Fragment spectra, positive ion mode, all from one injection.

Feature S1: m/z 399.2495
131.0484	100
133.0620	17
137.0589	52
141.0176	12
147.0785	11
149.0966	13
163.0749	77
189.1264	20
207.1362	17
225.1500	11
Tentative composition C18H40O7P+. This ion alone may not settle the call. Observed at 2.6 min.
Peak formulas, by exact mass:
  m/z 131.0484 C9H7O+
  m/z 137.0589 C8H9O2+
  m/z 141.0176 C6H5O4+
  m/z 149.0966 C10H13O+
  m/z 163.0749 C10H11O2+
  m/z 189.1264 C13H17O+
  m/z 207.1362 C13H19O2+

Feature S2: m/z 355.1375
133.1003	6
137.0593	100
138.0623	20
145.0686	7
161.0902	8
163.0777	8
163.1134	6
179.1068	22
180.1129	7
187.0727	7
Tentative composition C17H23O8+. Observed at 2.7 min.
Peak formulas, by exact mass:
  m/z 133.1003 C10H13+
  m/z 137.0593 C8H9O2+
  m/z 179.1068 C11H15O2+

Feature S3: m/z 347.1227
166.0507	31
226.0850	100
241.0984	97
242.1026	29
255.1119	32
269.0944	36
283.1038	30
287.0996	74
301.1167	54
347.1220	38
Ion C17H19N2O6+, likely [M+H]+ of C17H18N2O6; structure open. Observed at 2.9 min.
Peak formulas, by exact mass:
  m/z 166.0507 C8H8NO3+
  m/z 226.0850 C14H12NO2+
  m/z 241.0984 C14H13N2O2+
  m/z 255.1119 C15H15N2O2+ (loss of C2H4O4)
  m/z 287.0996 C15H15N2O4+ (loss of C2H4O2)
  m/z 301.1167 C16H17N2O4+ (loss of CH2O2)
  m/z 347.1220 precursor

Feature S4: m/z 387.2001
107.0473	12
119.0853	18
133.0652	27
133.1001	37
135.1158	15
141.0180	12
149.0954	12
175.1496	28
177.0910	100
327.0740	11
Ion C19H31O8+, likely [M+H]+ of C19H30O8; structure open. This scan alone may not settle the call. Observed at 3.2 min.
Peak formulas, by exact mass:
  m/z 119.0853 C9H11+
  m/z 133.0652 C9H9O+
  m/z 133.1001 C10H13+
  m/z 135.1158 C10H15+
  m/z 141.0180 C6H5O4+
  m/z 149.0954 C10H13O+
  m/z 177.0910 C11H13O2+

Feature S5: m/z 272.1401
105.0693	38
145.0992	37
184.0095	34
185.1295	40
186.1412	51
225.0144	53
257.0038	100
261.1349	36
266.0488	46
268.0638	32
Tentative composition C15H18N3O2+. This scan alone may not settle the call. Some main peaks are unassigned, so the spectrum may be mixed. Observed at 3.8 min.

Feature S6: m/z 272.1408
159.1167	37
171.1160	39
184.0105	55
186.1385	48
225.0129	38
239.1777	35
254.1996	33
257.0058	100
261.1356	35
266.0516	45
Tentative composition C15H18N3O2+. This scan alone may not settle the call. Some main peaks are unassigned, so the spectrum may be mixed. Observed at 3.8 min.

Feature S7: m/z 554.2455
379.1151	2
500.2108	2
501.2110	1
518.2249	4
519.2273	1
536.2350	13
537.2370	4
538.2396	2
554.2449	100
Mass differences fit H2O to 536.2350, 2 H2O to 518.2249. Observed at 3.9 min.

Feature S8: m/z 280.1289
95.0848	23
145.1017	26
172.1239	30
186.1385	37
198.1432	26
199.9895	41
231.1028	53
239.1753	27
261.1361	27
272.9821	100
Fragments with one fitting formula: 145.1017 C11H13+. Observed at 3.9 min.

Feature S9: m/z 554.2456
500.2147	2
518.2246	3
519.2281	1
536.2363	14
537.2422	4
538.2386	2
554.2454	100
Mass differences fit H2O to 536.2363, 2 H2O to 518.2246, 3 H2O to 500.2147. Candidate ion formulas, none certain: C34H37NO4P+ (score 0.81, explains 89%); C23H40NO14+ (score 0.19, explains 89%). If right, neutral C34H36NO4P, [M+H]+. Observed at 4.0 min.

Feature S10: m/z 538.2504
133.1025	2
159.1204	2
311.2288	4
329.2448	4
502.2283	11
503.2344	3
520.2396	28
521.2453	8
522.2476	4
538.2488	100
Mass differences fit H2O to 520.2396, 2 H2O to 502.2283. Observed at 4.1 min.

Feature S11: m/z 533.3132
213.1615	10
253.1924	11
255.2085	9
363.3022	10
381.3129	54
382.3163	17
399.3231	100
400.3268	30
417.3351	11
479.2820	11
Ion formula C27H49O8S+; adduct and structure open. This scan alone may not settle the call. Some main peaks are unassigned, so the spectrum may be mixed. Observed at 4.7 min.

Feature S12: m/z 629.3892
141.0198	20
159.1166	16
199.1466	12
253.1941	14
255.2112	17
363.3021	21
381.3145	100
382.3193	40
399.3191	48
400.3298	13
Ion C33H57O11+, likely [M+H]+ of C33H56O11; structure open. Observed at 4.7 min.

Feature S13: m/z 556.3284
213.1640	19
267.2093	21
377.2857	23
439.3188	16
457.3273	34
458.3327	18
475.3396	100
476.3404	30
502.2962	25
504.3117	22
Tentatively CC(CCC(O)C(C)C(=O)NCCS(=O)(=O)O)C1CCC2C3C(O)CC4CC(O)CCC4(C)C3CC(O)C12C or a related isomer (C29H51NO8S, [M+H-H2O]+). Class: Steroids and steroid derivatives. This scan alone may not settle the call. Observed at 4.8 min.
Peak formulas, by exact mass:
  m/z 213.1640 C16H21+
  m/z 267.2093 C20H27+
  m/z 457.3273 C29H45O4+ (loss of H5NO3S)
  m/z 458.3327 C25H48NO4S+ (loss of C4H2O3)
  m/z 475.3396 C29H47O5+ (loss of H3NO2S)
  m/z 502.2962 C29H44NO4S+ (loss of 3 H2O)

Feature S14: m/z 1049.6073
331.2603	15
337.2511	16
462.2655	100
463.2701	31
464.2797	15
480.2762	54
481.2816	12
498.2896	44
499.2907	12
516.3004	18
Tentative composition C52H93N2O15S2+. This ion alone may not settle the call. Observed at 4.9 min.

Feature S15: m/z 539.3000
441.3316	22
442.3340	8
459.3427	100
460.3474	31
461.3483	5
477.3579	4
Ion C27H48NaO7S+, likely [M+Na]+ of C27H48O7S; structure open. Class: Steroids and steroid derivatives. This scan alone may not settle the call. Observed at 5.2 min.
Peak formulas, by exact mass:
  m/z 441.3316 C27H46NaO3+ (loss of H2O4S)
  m/z 459.3427 C27H48NaO4+ (loss of SO3)
Possible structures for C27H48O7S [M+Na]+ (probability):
  6% CC(CO)CCCC(C)C1CCC2C3C(O)CC4C(O)C(OS(=O)(=O)O)CCC4(C)C3CCC12C
  6% CC(C)C(CCC(C)C1CC(O)C2C3CC(O)C4CC(O)CCC4(C)C3CCC12C)OS(=O)(=O)O
  88% something else

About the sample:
Source given for the study: animalia
MS platform: maXis
Preparation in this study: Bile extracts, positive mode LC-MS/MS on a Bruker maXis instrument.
Material: bile
Method: positive mode LC-MS/MS, maXis
Title: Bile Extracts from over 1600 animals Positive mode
